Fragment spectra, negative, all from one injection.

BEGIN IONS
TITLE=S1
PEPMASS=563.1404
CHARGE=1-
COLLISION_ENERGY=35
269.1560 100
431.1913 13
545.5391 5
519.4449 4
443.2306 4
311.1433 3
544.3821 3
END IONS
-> Best ion formula, uncertain: C26H27O14-. A better scan would help confirm this. (p = 0.70) The spectrum may be mixed. Retention 97.5 min.
Peaks:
- m/z 269.1560 C18H21O2-

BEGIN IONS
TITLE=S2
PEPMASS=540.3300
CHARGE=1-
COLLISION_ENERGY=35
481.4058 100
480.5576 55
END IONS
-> Best ion formula, uncertain: C25H51NO9P-. This ion alone may not settle the call. Much of the strong signal is not assigned to this ion. Retention 93.7 min.

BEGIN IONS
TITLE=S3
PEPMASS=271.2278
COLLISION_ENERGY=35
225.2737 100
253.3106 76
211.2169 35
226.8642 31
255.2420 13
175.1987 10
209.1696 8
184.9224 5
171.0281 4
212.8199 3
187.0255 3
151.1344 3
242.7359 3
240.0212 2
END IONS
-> Best ion formula, uncertain: C16H31O3-. Much of the strong signal is not assigned to this ion. Retention 95.5 min.

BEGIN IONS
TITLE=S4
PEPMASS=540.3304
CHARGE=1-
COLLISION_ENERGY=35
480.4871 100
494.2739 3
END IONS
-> Best ion formula, uncertain: C25H51NO9P-. Much of the strong signal is not assigned to this ion. Retention 95.4 min.

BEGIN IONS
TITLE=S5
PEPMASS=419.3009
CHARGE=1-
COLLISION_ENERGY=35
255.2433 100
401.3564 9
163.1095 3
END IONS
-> Best ion formula, uncertain: C22H43O7-. A better scan would help confirm this. Much of the strong signal is not assigned to this ion. Retention 93.7 min.

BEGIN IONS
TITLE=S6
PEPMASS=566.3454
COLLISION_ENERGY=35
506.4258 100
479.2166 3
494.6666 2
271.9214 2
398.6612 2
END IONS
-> Best ion formula, uncertain: C27H53NO9P-. A better scan would help confirm this. Much of the strong signal is not assigned to this ion. Retention 95.1 min.

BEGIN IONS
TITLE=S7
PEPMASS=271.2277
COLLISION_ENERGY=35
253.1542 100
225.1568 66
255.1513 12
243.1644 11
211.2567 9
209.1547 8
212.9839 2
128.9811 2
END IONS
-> Best ion formula, uncertain: C16H31O3-. Much of the strong signal is not assigned to this ion. Retention 94.9 min.

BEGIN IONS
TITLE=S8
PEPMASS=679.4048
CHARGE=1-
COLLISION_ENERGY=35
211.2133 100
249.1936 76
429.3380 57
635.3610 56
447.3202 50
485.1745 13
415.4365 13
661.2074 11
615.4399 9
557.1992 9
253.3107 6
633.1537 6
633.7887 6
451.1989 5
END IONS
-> Best ion formula, uncertain: C37H59O11-. Much of the strong signal is not assigned to this ion. Retention 95.0 min.

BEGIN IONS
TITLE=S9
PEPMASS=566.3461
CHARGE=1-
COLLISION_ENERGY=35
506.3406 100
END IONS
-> Best ion formula, uncertain: C27H53NO9P-. A better scan would help confirm this. Retention 94.5 min.

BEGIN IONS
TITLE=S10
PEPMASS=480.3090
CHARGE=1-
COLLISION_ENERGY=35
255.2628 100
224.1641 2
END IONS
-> Best ion formula, uncertain: C23H47NO7P-. A better scan would help confirm this. Much of the strong signal is not assigned to this ion. Retention 93.5 min.

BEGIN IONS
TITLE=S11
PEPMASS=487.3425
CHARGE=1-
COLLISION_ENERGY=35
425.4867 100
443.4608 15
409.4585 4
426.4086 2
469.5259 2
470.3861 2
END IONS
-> Best ion formula, uncertain: C30H47O5-. Much of the strong signal is not assigned to this ion. Retention 95.9 min.

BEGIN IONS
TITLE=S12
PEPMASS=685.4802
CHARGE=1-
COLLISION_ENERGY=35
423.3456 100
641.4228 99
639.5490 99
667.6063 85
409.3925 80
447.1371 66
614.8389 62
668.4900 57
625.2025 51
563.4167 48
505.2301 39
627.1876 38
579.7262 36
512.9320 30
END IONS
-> Best ion formula, uncertain: C38H70O8P-. A better scan would help confirm this. Much of the strong signal is not assigned to this ion. Retention 95.6 min.

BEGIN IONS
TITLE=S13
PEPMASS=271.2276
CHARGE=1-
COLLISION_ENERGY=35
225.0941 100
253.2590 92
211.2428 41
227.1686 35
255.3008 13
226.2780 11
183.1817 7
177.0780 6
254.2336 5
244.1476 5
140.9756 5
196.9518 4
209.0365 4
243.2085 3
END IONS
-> Best ion formula, uncertain: C16H31O3-. Much of the strong signal is not assigned to this ion. Retention 97.4 min.

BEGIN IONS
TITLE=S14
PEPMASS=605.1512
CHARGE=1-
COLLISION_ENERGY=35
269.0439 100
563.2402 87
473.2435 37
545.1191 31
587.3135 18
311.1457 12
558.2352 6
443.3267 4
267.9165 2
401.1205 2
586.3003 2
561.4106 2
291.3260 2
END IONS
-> Best ion formula, uncertain: C28H29O15-. Much of the strong signal is not assigned to this ion. Retention 95.8 min.

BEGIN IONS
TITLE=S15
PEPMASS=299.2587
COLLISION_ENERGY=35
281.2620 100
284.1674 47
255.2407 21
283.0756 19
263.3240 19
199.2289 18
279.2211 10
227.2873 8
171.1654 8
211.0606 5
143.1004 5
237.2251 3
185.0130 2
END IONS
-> Best ion formula, uncertain: C18H35O3-. Much of the strong signal is not assigned to this ion. Retention 97.0 min.

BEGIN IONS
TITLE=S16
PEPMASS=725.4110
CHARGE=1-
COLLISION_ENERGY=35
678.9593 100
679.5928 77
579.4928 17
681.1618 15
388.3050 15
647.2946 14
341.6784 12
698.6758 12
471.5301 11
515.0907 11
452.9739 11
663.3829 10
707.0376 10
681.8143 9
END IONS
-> Best ion formula, uncertain: C38H61O13-. Much of the strong signal is not assigned to this ion. Retention 95.6 min.

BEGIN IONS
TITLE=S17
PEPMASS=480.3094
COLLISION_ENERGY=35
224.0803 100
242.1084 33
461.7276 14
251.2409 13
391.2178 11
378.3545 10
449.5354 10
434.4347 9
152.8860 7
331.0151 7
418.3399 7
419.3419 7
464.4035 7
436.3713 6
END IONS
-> Best ion formula, uncertain: C23H47NO7P-. A better scan would help confirm this. The spectrum may be mixed. Retention 94.0 min.

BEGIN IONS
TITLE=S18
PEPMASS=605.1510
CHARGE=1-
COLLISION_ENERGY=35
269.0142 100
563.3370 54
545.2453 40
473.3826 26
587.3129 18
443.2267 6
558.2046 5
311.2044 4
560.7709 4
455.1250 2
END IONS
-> The ion is C28H29O15-. A better scan would help confirm this. Much of the strong signal is not assigned to this ion. Retention 96.9 min.

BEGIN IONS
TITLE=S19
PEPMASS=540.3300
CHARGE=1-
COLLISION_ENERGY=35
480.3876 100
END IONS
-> Best ion formula, uncertain: C25H51NO9P-. A better scan would help confirm this. Much of the strong signal is not assigned to this ion. Retention 93.6 min.

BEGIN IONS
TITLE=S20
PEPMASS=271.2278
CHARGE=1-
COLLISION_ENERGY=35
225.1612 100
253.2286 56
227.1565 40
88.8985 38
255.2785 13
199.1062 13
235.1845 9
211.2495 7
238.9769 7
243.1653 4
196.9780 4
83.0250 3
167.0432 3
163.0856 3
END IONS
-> Best ion formula, uncertain: C16H31O3-. Much of the strong signal is not assigned to this ion. Retention 96.1 min.

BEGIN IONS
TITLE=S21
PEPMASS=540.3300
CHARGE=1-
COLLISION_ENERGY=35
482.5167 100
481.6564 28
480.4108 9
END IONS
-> Best ion formula, uncertain: C25H51NO9P-. Much of the strong signal is not assigned to this ion. Retention 93.4 min.

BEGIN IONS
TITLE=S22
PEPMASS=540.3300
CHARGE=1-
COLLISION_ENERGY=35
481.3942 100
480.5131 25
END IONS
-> Best ion formula, uncertain: C25H51NO9P-. A better scan would help confirm this. Much of the strong signal is not assigned to this ion. Retention 93.7 min.

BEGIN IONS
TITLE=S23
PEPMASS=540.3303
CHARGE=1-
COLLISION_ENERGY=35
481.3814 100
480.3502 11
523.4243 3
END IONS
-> Best ion formula, uncertain: C25H51NO9P-. Much of the strong signal is not assigned to this ion. Retention 94.3 min.

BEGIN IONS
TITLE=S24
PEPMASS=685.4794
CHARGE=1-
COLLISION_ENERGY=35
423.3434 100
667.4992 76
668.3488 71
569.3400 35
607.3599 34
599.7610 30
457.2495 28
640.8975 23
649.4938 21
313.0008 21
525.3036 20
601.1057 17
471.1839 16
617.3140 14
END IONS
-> The ion is C38H70O8P-. A better scan would help confirm this. Much of the strong signal is not assigned to this ion. Retention 96.9 min.

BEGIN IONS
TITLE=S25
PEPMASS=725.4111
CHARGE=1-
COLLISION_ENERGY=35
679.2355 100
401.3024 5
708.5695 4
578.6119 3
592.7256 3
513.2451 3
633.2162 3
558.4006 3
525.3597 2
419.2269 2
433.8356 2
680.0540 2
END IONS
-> Best ion formula, uncertain: C38H61O13-. A better scan would help confirm this. Much of the strong signal is not assigned to this ion. Retention 96.2 min.

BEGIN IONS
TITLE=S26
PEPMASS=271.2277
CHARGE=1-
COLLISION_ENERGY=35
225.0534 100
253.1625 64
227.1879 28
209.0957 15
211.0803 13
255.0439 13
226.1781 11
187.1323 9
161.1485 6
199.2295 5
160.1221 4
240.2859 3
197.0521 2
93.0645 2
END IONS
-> Best ion formula, uncertain: C16H31O3-. Much of the strong signal is not assigned to this ion. Retention 96.8 min.

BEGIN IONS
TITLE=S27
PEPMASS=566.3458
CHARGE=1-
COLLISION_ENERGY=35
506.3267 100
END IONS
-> The ion is C27H53NO9P-. A better scan would help confirm this. (p = 0.96). Retention 94.0 min.
Peaks:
- m/z 506.3267 C25H49NO7P-

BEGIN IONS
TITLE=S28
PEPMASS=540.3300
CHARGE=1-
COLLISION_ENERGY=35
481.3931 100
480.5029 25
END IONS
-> Best ion formula, uncertain: C25H51NO9P-. A better scan would help confirm this. Much of the strong signal is not assigned to this ion. Retention 93.7 min.

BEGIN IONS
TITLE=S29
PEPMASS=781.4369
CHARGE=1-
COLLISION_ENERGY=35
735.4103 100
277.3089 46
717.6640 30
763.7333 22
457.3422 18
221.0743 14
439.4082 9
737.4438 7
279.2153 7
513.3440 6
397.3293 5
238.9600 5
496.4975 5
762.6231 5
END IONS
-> Best ion formula, uncertain: C41H65O14-. A better scan would help confirm this. Much of the strong signal is not assigned to this ion. Retention 97.1 min.

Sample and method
Listed for the study as a whole: Petroselinum crispum, blank sample
Instrument: LTQ-FT (Thermo Fisher Scientific)
Sample: treatment: cultivation shelf grown, 34S labeled; tissue: shoot; cultivar: Paramount; organism: Petroselinum crispum
Study: LC-MS analysis of parsley
Accession: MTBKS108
